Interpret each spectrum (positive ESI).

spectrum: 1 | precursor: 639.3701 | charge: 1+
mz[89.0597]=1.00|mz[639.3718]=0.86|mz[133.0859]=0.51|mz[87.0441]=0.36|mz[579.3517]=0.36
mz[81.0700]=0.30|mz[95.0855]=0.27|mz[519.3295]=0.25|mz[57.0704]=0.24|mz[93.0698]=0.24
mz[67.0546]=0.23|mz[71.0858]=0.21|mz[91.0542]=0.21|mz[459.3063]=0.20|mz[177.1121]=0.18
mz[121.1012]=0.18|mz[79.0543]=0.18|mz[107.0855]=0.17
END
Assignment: Neutral losses: C6H12O6 to 459.3063. By mass alone: 121.1012 C9H13+, 107.0855 C8H11+, 95.0855 C7H11+, 93.0698 C7H9+, 91.0542 C7H7+, 89.0597 C4H9O2+, 87.0441 C4H7O2+, 81.0700 C6H9+, 79.0543 C6H7+, 71.0858 C5H11+, 67.0546 C5H7+, 57.0704 C4H9+. Often a marker: 91.0542 (benzyl or tropylium), 89.0597 (polyethylene glycol unit); isomers are possible. Tentative formulas, best first: C32H56NaO11+ (score 0.21, explains 100%). Elutes at 443 s.

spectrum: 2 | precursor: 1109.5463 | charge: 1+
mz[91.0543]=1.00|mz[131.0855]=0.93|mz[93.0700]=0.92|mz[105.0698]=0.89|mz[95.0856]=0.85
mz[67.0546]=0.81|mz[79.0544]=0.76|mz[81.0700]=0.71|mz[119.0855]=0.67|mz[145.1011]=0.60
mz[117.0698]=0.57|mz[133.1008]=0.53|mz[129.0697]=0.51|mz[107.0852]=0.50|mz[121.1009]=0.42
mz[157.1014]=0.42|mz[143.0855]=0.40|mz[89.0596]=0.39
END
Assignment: By mass alone: 157.1014 C12H13+, 145.1011 C11H13+, 143.0855 C11H11+, 131.0855 C10H11+, 129.0697 C10H9+, 121.1009 C9H13+, 119.0855 C9H11+, 117.0698 C9H9+, 107.0852 C8H11+, 105.0698 C8H9+, 95.0856 C7H11+, 93.0700 C7H9+, 91.0543 C7H7+, 89.0596 C4H9O2+, 81.0700 C6H9+, 79.0544 C6H7+, 67.0546 C5H7+. Often a marker: 91.0543 (benzyl or tropylium), 89.0596 (polyethylene glycol unit); isomers are possible. Elutes at 443 s.

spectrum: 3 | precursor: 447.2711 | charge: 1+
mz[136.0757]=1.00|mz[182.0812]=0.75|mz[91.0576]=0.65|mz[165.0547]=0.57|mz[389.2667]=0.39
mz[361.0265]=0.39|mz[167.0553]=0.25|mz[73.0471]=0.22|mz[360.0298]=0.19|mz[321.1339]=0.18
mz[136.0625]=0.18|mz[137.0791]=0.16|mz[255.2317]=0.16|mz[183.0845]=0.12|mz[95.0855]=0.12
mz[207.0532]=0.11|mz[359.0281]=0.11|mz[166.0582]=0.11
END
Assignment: By mass alone: 136.0757 C8H10NO+, 95.0855 C7H11+. Often a marker: 136.0757 (tyrosine immonium); isomers are possible. Elutes at 443 s.

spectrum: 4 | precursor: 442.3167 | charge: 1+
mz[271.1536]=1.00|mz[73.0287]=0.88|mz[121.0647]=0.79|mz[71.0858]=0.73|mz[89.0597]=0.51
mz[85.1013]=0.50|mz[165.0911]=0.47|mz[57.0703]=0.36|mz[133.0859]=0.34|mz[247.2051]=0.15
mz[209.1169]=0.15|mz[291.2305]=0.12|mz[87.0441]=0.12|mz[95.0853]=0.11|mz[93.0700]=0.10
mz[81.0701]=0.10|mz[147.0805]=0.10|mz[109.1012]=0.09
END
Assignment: C24H44NO6+; most likely C24H40O6 as [M+NH4]+. No structure assigned. (p = 0.89). Elutes at 444 s.
Peak assignments: m/z 291.2305 C19H31O2+; m/z 271.1536 C14H23O5+; m/z 247.2051 C17H27O+; m/z 209.1169 C12H17O3+; m/z 165.0911 C10H13O2+; m/z 147.0805 C10H11O+; m/z 121.0647 C8H9O+; m/z 109.1012 C8H13+; m/z 95.0853 C7H11+; m/z 93.0700 C7H9+; m/z 87.0441 C4H7O2+; m/z 85.1013 C6H13+; m/z 81.0701 C6H9+; m/z 73.0287 C3H5O2+; m/z 71.0858 C5H11+; m/z 57.0703 C4H9+

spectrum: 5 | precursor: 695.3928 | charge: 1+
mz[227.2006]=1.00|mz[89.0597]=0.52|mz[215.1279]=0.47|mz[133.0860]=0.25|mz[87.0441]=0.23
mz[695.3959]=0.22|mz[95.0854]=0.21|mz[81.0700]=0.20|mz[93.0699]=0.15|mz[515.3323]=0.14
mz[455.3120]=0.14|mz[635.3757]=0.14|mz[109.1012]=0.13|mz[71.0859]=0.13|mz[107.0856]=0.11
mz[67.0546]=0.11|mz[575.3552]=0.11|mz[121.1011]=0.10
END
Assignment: By mass alone: 121.1011 C9H13+, 109.1012 C8H13+, 107.0856 C8H11+, 95.0854 C7H11+, 93.0699 C7H9+, 89.0597 C4H9O2+, 87.0441 C4H7O2+, 81.0700 C6H9+, 71.0859 C5H11+, 67.0546 C5H7+. Often a marker: 89.0597 (polyethylene glycol unit); isomers are possible. Elutes at 444 s.

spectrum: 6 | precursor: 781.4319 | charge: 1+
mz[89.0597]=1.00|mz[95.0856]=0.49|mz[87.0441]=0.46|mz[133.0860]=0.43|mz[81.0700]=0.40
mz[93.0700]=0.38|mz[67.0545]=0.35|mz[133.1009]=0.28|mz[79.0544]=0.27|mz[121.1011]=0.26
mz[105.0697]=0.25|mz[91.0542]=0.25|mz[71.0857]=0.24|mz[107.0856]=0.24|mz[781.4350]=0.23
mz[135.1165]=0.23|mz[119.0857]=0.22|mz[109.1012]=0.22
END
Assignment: By mass alone: 135.1165 C10H15+, 121.1011 C9H13+, 119.0857 C9H11+, 109.1012 C8H13+, 107.0856 C8H11+, 105.0697 C8H9+, 95.0856 C7H11+, 93.0700 C7H9+, 91.0542 C7H7+, 89.0597 C4H9O2+, 87.0441 C4H7O2+, 81.0700 C6H9+, 79.0544 C6H7+, 71.0857 C5H11+, 67.0545 C5H7+. Often a marker: 91.0542 (benzyl or tropylium), 89.0597 (polyethylene glycol unit); isomers are possible. Elutes at 445 s.

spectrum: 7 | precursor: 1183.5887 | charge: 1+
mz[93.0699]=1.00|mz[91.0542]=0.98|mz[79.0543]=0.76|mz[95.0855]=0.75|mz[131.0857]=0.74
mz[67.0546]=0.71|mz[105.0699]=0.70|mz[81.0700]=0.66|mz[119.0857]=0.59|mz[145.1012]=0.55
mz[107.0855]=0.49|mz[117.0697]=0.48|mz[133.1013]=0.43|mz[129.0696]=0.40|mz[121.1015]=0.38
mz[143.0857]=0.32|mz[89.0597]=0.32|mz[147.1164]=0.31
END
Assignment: By mass alone: 147.1164 C11H15+, 145.1012 C11H13+, 143.0857 C11H11+, 131.0857 C10H11+, 129.0696 C10H9+, 121.1015 C9H13+, 119.0857 C9H11+, 117.0697 C9H9+, 107.0855 C8H11+, 105.0699 C8H9+, 95.0855 C7H11+, 93.0699 C7H9+, 91.0542 C7H7+, 89.0597 C4H9O2+, 81.0700 C6H9+, 79.0543 C6H7+, 67.0546 C5H7+. Often a marker: 91.0542 (benzyl or tropylium), 89.0597 (polyethylene glycol unit); isomers are possible. Elutes at 446 s.

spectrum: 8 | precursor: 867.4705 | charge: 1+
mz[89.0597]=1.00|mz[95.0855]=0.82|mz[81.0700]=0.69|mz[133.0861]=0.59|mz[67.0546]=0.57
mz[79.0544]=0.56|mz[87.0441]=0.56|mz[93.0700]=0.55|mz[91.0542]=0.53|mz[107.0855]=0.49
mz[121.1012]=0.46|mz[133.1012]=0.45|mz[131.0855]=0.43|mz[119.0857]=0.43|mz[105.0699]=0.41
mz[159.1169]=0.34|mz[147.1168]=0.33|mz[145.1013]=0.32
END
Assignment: C43H72NaO16+; most likely C43H72O16 as [M+Na]+. No structure assigned. Another ion of the same compound would help confirm this. (p = 0.71). Elutes at 446 s.
Peak assignments: m/z 159.1169 C12H15+; m/z 147.1168 C11H15+; m/z 145.1013 C11H13+; m/z 131.0855 C10H11+; m/z 121.1012 C9H13+; m/z 119.0857 C9H11+; m/z 107.0855 C8H11+; m/z 105.0699 C8H9+; m/z 95.0855 C7H11+; m/z 93.0700 C7H9+; m/z 91.0542 C7H7+; m/z 89.0597 C4H9O2+; m/z 87.0441 C4H7O2+; m/z 81.0700 C6H9+; m/z 79.0544 C6H7+; m/z 67.0546 C5H7+

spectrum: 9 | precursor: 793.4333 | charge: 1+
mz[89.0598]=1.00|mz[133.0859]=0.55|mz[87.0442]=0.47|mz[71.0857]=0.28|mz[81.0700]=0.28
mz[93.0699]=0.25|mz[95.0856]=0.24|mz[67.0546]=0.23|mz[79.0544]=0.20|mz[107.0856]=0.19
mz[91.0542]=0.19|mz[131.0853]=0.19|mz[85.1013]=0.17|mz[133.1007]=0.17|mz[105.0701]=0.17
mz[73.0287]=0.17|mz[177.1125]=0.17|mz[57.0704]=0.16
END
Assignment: By mass alone: 131.0853 C10H11+, 107.0856 C8H11+, 105.0701 C8H9+, 95.0856 C7H11+, 93.0699 C7H9+, 91.0542 C7H7+, 89.0598 C4H9O2+, 87.0442 C4H7O2+, 85.1013 C6H13+, 81.0700 C6H9+, 79.0544 C6H7+, 73.0287 C3H5O2+, 71.0857 C5H11+, 67.0546 C5H7+, 57.0704 C4H9+. Often a marker: 91.0542 (benzyl or tropylium), 89.0598 (polyethylene glycol unit); isomers are possible. Elutes at 447 s.

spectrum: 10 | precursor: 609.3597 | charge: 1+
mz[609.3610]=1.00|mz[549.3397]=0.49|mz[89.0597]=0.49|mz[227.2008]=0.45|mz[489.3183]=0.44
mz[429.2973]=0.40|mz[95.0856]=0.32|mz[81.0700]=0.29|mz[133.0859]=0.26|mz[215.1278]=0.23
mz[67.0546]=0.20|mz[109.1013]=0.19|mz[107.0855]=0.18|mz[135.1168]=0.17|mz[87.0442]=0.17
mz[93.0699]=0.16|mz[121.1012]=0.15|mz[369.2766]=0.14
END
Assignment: Neutral losses: C2H4O2 to 549.3397, C6H12O6 to 429.2973. By mass alone: 135.1168 C10H15+, 121.1012 C9H13+, 109.1013 C8H13+, 107.0855 C8H11+, 95.0856 C7H11+, 93.0699 C7H9+, 89.0597 C4H9O2+, 87.0442 C4H7O2+, 81.0700 C6H9+, 67.0546 C5H7+. Often a marker: 89.0597 (polyethylene glycol unit); isomers are possible. Tentative formulas, best first: C31H54NaO10+ (score 0.26, explains 100%). Elutes at 448 s.

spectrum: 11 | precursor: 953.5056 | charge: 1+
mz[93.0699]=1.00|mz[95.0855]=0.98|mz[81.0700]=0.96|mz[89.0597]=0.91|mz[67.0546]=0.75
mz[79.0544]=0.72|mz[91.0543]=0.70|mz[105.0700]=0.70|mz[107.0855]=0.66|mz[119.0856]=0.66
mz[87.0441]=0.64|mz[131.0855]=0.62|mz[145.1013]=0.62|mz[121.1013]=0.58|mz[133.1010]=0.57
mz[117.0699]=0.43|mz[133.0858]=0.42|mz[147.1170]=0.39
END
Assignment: Ion formula probably C47H78NaO18+. Another ion of the same compound would help confirm this. (p = 0.73). Elutes at 450 s.
Peak assignments: m/z 147.1170 C11H15+; m/z 145.1013 C11H13+; m/z 131.0855 C10H11+; m/z 121.1013 C9H13+; m/z 119.0856 C9H11+; m/z 117.0699 C9H9+; m/z 107.0855 C8H11+; m/z 105.0700 C8H9+; m/z 95.0855 C7H11+; m/z 93.0699 C7H9+; m/z 91.0543 C7H7+; m/z 89.0597 C4H9O2+; m/z 87.0441 C4H7O2+; m/z 81.0700 C6H9+; m/z 79.0544 C6H7+; m/z 67.0546 C5H7+

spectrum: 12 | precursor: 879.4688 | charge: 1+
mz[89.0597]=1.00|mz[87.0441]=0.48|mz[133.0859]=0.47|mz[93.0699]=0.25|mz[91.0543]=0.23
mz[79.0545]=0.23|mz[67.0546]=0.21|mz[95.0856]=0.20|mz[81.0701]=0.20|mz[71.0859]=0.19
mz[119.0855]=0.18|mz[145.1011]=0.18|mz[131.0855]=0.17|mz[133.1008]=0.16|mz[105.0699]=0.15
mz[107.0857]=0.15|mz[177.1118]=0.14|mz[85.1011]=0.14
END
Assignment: Ion formula probably C44H72NaO16+. Another ion of the same compound would help confirm this. (p = 0.53). Elutes at 450 s.
Peak assignments: m/z 177.1118 C8H17O4+; m/z 145.1011 C11H13+; m/z 131.0855 C10H11+; m/z 119.0855 C9H11+; m/z 107.0857 C8H11+; m/z 105.0699 C8H9+; m/z 95.0856 C7H11+; m/z 93.0699 C7H9+; m/z 91.0543 C7H7+; m/z 89.0597 C4H9O2+; m/z 87.0441 C4H7O2+; m/z 85.1011 C6H13+; m/z 81.0701 C6H9+; m/z 79.0545 C6H7+; m/z 71.0859 C5H11+; m/z 67.0546 C5H7+

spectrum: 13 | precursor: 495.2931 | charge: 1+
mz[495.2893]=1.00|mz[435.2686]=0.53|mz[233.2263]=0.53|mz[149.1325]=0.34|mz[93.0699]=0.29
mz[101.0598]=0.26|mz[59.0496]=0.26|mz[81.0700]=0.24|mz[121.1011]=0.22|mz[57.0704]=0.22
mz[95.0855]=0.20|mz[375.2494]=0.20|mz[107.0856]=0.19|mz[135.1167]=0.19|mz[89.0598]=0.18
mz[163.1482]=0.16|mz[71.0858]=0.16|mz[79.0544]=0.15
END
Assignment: By mass alone: 163.1482 C12H19+, 149.1325 C11H17+, 135.1167 C10H15+, 121.1011 C9H13+, 107.0856 C8H11+, 101.0598 C5H9O2+, 95.0855 C7H11+, 93.0699 C7H9+, 89.0598 C4H9O2+, 81.0700 C6H9+, 79.0544 C6H7+, 71.0858 C5H11+, 59.0496 C3H7O+, 57.0704 C4H9+. Often a marker: 89.0598 (polyethylene glycol unit); isomers are possible. Elutes at 450 s.

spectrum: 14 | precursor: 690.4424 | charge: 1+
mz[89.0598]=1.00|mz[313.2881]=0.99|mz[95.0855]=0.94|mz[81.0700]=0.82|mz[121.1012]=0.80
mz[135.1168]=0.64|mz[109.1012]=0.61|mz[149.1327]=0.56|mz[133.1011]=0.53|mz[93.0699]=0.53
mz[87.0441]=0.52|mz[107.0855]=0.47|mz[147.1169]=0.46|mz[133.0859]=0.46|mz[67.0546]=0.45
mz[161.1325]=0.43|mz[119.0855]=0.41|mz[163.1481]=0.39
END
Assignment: Tentative formulas, best first: C35H64NO12+ (score 0.60, explains 100%). Top candidate: [M+NH4]+ of C35H60O12. Under C35H64NO12+: fragment formulas: 313.2881 C23H37+, 163.1481 C12H19+, 161.1325 C12H17+, 149.1327 C11H17+, 147.1169 C11H15+, 135.1168 C10H15+, 121.1012 C9H13+, 119.0855 C9H11+, 109.1012 C8H13+, 107.0855 C8H11+, 95.0855 C7H11+, 93.0699 C7H9+, 89.0598 C4H9O2+, 87.0441 C4H7O2+, 81.0700 C6H9+, 67.0546 C5H7+. Elutes at 450 s.

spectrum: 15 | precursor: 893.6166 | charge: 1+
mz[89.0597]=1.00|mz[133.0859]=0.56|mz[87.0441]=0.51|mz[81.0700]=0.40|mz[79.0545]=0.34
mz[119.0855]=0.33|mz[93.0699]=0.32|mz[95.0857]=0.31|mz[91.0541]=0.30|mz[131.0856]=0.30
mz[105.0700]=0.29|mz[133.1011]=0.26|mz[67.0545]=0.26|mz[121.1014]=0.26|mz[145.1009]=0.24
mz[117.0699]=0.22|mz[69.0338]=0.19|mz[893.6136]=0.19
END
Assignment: By mass alone: 145.1009 C11H13+, 131.0856 C10H11+, 121.1014 C9H13+, 119.0855 C9H11+, 117.0699 C9H9+, 105.0700 C8H9+, 95.0857 C7H11+, 93.0699 C7H9+, 91.0541 C7H7+, 89.0597 C4H9O2+, 87.0441 C4H7O2+, 81.0700 C6H9+, 79.0545 C6H7+, 69.0338 C4H5O+, 67.0545 C5H7+. Often a marker: 91.0541 (benzyl or tropylium), 89.0597 (polyethylene glycol unit); isomers are possible. Elutes at 453 s.

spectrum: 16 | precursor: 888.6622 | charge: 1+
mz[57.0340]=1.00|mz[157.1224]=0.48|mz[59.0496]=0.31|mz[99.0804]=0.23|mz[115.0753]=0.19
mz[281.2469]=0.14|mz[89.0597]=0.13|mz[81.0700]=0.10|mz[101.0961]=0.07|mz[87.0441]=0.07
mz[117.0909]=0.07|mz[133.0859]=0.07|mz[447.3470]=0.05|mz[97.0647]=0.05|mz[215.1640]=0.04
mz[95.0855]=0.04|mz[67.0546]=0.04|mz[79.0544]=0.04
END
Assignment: Ion formula probably C45H94NO15+. (p = 0.55). Elutes at 453 s.
Ranked candidates for C45H90O15 [M+NH4]+: C=CCOC(C)COC(C)COC(C)COC(C)COC(C)COC(C)COC(C)COC(C)COC(C)COC(C)COC(C)COC(C)COC(C)COC(C)CO (in silico) (10%); not listed (90%)
Peak assignments: m/z 447.3470 C28H47O4+; m/z 281.2469 C18H33O2+; m/z 215.1640 C12H23O3+; m/z 157.1224 C9H17O2+; m/z 117.0909 C6H13O2+; m/z 115.0753 C6H11O2+; m/z 101.0961 C6H13O+; m/z 99.0804 C6H11O+; m/z 97.0647 C6H9O+; m/z 95.0855 C7H11+; m/z 89.0597 C4H9O2+; m/z 87.0441 C4H7O2+; m/z 81.0700 C6H9+; m/z 59.0496 C3H7O+; m/z 57.0340 C3H5O+

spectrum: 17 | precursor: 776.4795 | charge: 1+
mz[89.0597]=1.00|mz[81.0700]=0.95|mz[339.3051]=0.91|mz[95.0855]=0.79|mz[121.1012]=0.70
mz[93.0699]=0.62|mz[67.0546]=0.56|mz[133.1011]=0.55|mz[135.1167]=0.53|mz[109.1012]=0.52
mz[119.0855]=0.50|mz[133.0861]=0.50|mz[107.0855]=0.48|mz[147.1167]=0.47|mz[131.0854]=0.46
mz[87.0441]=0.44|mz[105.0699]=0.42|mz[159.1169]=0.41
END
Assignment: By mass alone: 159.1169 C12H15+, 147.1167 C11H15+, 135.1167 C10H15+, 131.0854 C10H11+, 121.1012 C9H13+, 119.0855 C9H11+, 109.1012 C8H13+, 107.0855 C8H11+, 105.0699 C8H9+, 95.0855 C7H11+, 93.0699 C7H9+, 89.0597 C4H9O2+, 87.0441 C4H7O2+, 81.0700 C6H9+, 67.0546 C5H7+. Often a marker: 89.0597 (polyethylene glycol unit); isomers are possible. Elutes at 453 s.

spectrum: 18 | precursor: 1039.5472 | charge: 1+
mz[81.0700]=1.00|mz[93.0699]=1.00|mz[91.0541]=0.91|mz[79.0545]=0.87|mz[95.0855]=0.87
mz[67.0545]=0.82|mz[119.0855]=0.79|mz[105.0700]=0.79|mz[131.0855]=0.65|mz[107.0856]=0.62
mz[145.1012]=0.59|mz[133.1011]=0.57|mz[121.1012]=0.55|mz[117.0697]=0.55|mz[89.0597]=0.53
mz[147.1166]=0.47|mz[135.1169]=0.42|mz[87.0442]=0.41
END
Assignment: By mass alone: 147.1166 C11H15+, 145.1012 C11H13+, 135.1169 C10H15+, 131.0855 C10H11+, 121.1012 C9H13+, 119.0855 C9H11+, 117.0697 C9H9+, 107.0856 C8H11+, 105.0700 C8H9+, 95.0855 C7H11+, 93.0699 C7H9+, 91.0541 C7H7+, 89.0597 C4H9O2+, 87.0442 C4H7O2+, 81.0700 C6H9+, 79.0545 C6H7+, 67.0545 C5H7+. Often a marker: 91.0541 (benzyl or tropylium), 89.0597 (polyethylene glycol unit); isomers are possible. Elutes at 453 s.

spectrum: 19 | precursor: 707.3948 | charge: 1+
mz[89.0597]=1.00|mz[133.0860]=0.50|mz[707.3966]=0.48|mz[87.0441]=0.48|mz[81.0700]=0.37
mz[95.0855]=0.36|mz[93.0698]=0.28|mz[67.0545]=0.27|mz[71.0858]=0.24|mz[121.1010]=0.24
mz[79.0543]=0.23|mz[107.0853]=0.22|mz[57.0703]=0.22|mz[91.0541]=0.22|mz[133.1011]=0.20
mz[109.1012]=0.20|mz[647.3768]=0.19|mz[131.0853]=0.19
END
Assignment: By mass alone: 131.0853 C10H11+, 121.1010 C9H13+, 109.1012 C8H13+, 107.0853 C8H11+, 95.0855 C7H11+, 93.0698 C7H9+, 91.0541 C7H7+, 89.0597 C4H9O2+, 87.0441 C4H7O2+, 81.0700 C6H9+, 79.0543 C6H7+, 71.0858 C5H11+, 67.0545 C5H7+, 57.0703 C4H9+. Often a marker: 91.0541 (benzyl or tropylium), 89.0597 (polyethylene glycol unit); isomers are possible. Tentative formulas, best first: C31H64O15P+ (score 0.16, explains 100%). Elutes at 454 s.

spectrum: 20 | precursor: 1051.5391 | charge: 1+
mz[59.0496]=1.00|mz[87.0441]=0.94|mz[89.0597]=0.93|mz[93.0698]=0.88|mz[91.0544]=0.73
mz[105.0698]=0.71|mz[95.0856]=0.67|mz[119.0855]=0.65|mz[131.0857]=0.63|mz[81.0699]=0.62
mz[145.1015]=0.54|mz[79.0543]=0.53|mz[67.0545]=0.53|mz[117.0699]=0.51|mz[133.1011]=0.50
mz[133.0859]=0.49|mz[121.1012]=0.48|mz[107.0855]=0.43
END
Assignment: By mass alone: 145.1015 C11H13+, 131.0857 C10H11+, 121.1012 C9H13+, 119.0855 C9H11+, 117.0699 C9H9+, 107.0855 C8H11+, 105.0698 C8H9+, 95.0856 C7H11+, 93.0698 C7H9+, 91.0544 C7H7+, 89.0597 C4H9O2+, 87.0441 C4H7O2+, 81.0699 C6H9+, 79.0543 C6H7+, 67.0545 C5H7+, 59.0496 C3H7O+. Often a marker: 91.0544 (benzyl or tropylium), 89.0597 (polyethylene glycol unit); isomers are possible. Elutes at 454 s.

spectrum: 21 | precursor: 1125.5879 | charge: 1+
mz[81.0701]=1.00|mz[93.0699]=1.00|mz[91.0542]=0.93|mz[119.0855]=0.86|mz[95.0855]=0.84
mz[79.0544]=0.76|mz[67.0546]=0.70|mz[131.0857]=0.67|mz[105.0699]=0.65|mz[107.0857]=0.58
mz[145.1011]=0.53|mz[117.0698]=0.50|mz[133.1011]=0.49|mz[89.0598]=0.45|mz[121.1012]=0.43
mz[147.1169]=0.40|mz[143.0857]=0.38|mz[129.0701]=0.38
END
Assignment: By mass alone: 147.1169 C11H15+, 145.1011 C11H13+, 143.0857 C11H11+, 131.0857 C10H11+, 129.0701 C10H9+, 121.1012 C9H13+, 119.0855 C9H11+, 117.0698 C9H9+, 107.0857 C8H11+, 105.0699 C8H9+, 95.0855 C7H11+, 93.0699 C7H9+, 91.0542 C7H7+, 89.0598 C4H9O2+, 81.0701 C6H9+, 79.0544 C6H7+, 67.0546 C5H7+. Often a marker: 91.0542 (benzyl or tropylium), 89.0598 (polyethylene glycol unit); isomers are possible. Elutes at 455 s.

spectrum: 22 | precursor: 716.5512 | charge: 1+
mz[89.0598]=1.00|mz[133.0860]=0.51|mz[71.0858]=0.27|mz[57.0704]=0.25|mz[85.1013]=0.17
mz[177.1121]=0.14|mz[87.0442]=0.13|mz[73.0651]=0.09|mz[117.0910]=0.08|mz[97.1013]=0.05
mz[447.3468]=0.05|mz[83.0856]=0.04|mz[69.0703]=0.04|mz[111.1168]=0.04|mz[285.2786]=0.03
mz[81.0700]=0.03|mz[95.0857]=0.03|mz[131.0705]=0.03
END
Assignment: [M+NH4]+ of C36H74O12; a weak lead is CCCCCCCCCCCCCCOCCOCCOCCOCCOCCOCCOCCOCCOCCOCCOCCO or something close to it. Class: Organooxygen compounds. (p = 0.56). Elutes at 455 s.
Ranked candidates for C36H74O12 [M+NH4]+: CCCCCCCCCCCCCCOCCOCCOCCOCCOCCOCCOCCOCCOCCOCCOCCO (56%); not listed (44%)
Peak assignments: m/z 177.1121 C8H17O4+; m/z 117.0910 C6H13O2+; m/z 97.1013 C7H13+; m/z 89.0598 C4H9O2+; m/z 87.0442 C4H7O2+; m/z 85.1013 C6H13+; m/z 73.0651 C4H9O+; m/z 71.0858 C5H11+; m/z 57.0704 C4H9+

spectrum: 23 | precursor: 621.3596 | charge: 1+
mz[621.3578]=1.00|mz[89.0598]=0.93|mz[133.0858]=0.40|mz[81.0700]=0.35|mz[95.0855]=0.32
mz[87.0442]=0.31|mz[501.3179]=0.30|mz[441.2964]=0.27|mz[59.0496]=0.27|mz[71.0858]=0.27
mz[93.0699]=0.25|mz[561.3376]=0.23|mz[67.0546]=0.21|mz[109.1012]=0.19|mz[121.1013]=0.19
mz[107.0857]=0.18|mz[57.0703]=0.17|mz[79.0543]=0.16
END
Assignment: Neutral losses: C2H4O2 to 561.3376, C6H12O6 to 441.2964. By mass alone: 121.1013 C9H13+, 109.1012 C8H13+, 107.0857 C8H11+, 95.0855 C7H11+, 93.0699 C7H9+, 89.0598 C4H9O2+, 87.0442 C4H7O2+, 81.0700 C6H9+, 79.0543 C6H7+, 71.0858 C5H11+, 67.0546 C5H7+, 59.0496 C3H7O+, 57.0703 C4H9+. Often a marker: 89.0598 (polyethylene glycol unit); isomers are possible. Tentative formulas, best first: C29H53N2O12+ (score 0.28, explains 100%). Elutes at 456 s.

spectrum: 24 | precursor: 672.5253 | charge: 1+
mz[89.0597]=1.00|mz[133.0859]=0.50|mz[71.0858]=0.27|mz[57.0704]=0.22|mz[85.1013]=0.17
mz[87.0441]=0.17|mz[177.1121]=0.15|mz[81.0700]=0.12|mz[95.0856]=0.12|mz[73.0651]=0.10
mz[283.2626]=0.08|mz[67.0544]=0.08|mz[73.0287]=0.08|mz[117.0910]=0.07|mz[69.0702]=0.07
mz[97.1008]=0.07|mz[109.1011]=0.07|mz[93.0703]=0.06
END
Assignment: [M+NH4]+ of C34H70O11; a weak lead is CCCCCCCCCCCCCCOCCOCCOCCOCCOCCOCCOCCOCCOCCOCCO or something close to it. Class: Organooxygen compounds. (p = 0.57). Elutes at 457 s.
Ranked candidates for C34H70O11 [M+NH4]+: CCCCCCCCCCCCCCOCCOCCOCCOCCOCCOCCOCCOCCOCCOCCO (57%); not listed (43%)
Peak assignments: m/z 283.2626 C18H35O2+; m/z 177.1121 C8H17O4+; m/z 117.0910 C6H13O2+; m/z 109.1011 C8H13+; m/z 97.1008 C7H13+; m/z 95.0856 C7H11+; m/z 93.0703 C7H9+; m/z 89.0597 C4H9O2+; m/z 87.0441 C4H7O2+; m/z 85.1013 C6H13+; m/z 81.0700 C6H9+; m/z 73.0651 C4H9O+; m/z 73.0287 C3H5O2+; m/z 71.0858 C5H11+; m/z 69.0702 C5H9+; m/z 67.0544 C5H7+; m/z 57.0704 C4H9+

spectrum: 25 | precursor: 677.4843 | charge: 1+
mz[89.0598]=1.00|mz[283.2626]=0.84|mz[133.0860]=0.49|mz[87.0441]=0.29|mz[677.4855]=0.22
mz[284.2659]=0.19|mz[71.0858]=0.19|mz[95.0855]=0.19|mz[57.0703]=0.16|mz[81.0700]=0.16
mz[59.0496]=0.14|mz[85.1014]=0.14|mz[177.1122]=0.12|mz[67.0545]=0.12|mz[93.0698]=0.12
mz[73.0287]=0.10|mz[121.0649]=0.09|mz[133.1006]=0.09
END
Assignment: By mass alone: 121.0649 C8H9O+, 95.0855 C7H11+, 93.0698 C7H9+, 89.0598 C4H9O2+, 87.0441 C4H7O2+, 85.1014 C6H13+, 81.0700 C6H9+, 73.0287 C3H5O2+, 71.0858 C5H11+, 67.0545 C5H7+, 59.0496 C3H7O+, 57.0703 C4H9+. Often a marker: 89.0598 (polyethylene glycol unit); isomers are possible. Tentative formulas, best first: C36H69O11+ (score 0.49, explains 92%); C35H70N2O8P+ (score 0.10, explains 95%). Elutes at 457 s.

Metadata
Organism: Homo sapiens
Mass spectrometer: Q Exactive
Study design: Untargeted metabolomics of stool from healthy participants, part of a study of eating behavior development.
Clinical group: healthy
Material: stool
Extract: ethanol-water (9:1)
Method: C18 RP-UHPLC, Q Exactive, positive mode
Study: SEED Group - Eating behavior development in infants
Tags: Metabolomics
Accession: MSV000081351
